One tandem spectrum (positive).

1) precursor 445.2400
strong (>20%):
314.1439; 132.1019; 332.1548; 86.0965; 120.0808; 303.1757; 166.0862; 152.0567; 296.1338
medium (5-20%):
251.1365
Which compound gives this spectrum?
Small ions: 132.1019 C6H14NO2+, 120.0808 C8H10N+, 86.0965 C5H12N+. Commonly read as 120.0808 (phenylalanine immonium), 86.0965 (leucine or isoleucine immonium), though other structures fit. Retention time: 25 s.

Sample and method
Organism: Homo sapiens
Mass spectrometer: Q Exactive
Study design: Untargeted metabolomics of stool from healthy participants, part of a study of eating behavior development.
Material: stool
Clinical group: healthy
Extract: ethanol-water (9:1)
Method: C18 RP-UHPLC, Q Exactive, positive mode
Data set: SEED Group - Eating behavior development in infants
Keywords: Metabolomics
